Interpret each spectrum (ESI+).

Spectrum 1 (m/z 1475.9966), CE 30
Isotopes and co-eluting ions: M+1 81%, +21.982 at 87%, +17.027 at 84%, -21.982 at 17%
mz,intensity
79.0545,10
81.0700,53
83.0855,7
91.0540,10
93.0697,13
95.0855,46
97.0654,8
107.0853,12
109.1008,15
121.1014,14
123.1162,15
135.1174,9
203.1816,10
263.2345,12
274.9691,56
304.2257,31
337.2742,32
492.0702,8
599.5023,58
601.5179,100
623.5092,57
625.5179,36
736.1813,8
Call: Ion formula probably C83H145O17P2+. A better scan would help confirm this. Elutes at 550 s.

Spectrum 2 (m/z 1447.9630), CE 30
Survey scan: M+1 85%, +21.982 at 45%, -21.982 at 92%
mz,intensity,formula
81.0700,18,C6H9+
83.0858,7,C6H11+
95.0856,21,C7H11+
109.1012,5,C8H13+
176.9917,8,C3H7NaO5P+
256.9596,24,C3H8NaO8P2+
274.9693,100,C3H10NaO9P2+
283.3345,5,C20H43+
304.2038,23,C19H28O3+•
371.6724,4,
573.4883,18,
575.5040,18,
599.5059,9,
601.5198,22,
711.6723,8,
847.4503,34,
849.4665,10,
873.4579,10,
875.4753,22,
917.5341,4,
1110.7198,5,
1447.9613,17,C79H142NaO17P2+ (precursor)
Call: Ion formula probably C79H142NaO17P2+. Elutes at 549 s.

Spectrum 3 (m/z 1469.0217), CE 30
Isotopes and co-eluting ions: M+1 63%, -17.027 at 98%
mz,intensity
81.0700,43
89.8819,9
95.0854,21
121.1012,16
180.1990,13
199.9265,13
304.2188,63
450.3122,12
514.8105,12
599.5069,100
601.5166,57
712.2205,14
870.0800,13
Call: Ion formula probably C81H148NO17P2+. Much of the strong signal is not assigned to this ion. Elutes at 550 s.

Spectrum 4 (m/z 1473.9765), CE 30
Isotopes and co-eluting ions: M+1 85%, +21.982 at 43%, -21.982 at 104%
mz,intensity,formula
79.0546,4,C6H7+
81.0699,23,C6H9+
83.0856,6,C6H11+
93.0698,3,
95.0856,19,C7H11+
97.1011,4,
107.0855,5,C8H11+
109.1013,11,C8H13+
121.1011,5,C9H13+
123.1167,3,
135.1171,3,
176.9927,11,C3H7NaO5P+
195.0029,8,C3H9NaO6P+
256.9589,19,C3H8NaO8P2+
263.2375,4,C18H31O+
274.9691,100,C3H10NaO9P2+
304.2092,7,
599.5043,38,
601.5188,36,
873.4647,47,
875.4807,44,
1473.9794,18,C81H144NaO17P2+ (precursor)
Call: Likely the lipid CL 72:7 (C81H144O17P2, [M+Na]+). Elutes at 551 s.

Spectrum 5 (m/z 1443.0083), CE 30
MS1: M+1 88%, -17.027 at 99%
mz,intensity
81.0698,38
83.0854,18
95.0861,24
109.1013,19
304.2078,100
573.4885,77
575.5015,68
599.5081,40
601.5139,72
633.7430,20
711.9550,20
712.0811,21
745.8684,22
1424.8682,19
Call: Ion formula C79H146NO17P2+; adduct and structure open. A better scan would help confirm this. Much of the strong signal is not assigned to this ion. Elutes at 550 s.

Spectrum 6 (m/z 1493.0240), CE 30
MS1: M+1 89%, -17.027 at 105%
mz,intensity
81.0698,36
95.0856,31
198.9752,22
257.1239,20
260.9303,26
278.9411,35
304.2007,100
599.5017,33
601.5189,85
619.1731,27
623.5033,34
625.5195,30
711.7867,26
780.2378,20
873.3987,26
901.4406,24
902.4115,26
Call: Ion formula probably C83H148NO17P2+. Elutes at 549 s.

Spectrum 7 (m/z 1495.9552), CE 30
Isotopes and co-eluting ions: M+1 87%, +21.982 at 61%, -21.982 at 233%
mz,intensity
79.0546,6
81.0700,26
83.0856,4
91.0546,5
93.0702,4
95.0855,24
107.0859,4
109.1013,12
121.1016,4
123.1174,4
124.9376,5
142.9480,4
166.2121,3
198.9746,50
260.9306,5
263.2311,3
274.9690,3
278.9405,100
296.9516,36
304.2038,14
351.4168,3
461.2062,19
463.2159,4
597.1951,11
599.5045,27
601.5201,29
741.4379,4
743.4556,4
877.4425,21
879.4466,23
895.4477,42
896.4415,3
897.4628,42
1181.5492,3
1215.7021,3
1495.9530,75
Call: Small ions: 109.1013 C8H13+, 95.0855 C7H11+, 91.0546 C7H7+, 81.0700 C6H9+, 79.0546 C6H7+. No formula scored well. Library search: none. Elutes at 551 s.

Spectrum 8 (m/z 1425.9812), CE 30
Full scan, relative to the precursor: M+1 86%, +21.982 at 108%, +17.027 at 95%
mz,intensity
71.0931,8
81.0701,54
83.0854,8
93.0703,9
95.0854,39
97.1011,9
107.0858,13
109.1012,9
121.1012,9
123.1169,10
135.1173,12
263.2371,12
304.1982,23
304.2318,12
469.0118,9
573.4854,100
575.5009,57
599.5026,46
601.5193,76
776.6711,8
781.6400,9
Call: Ion formula C79H143O17P2+; adduct and structure open. Much of the strong signal is not assigned to this ion. Elutes at 549 s.

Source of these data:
Source: Homo sapiens
Acquired on: Thermo Q Exactive HF hybrid Orbitrap
Run details: method: reversed phase C18, positive mode; treatment: fatty acid supplementation; time: 12 days; material: iPSC-derived cardiomyocytes; genotype: wild type; mass range: highmz
Project: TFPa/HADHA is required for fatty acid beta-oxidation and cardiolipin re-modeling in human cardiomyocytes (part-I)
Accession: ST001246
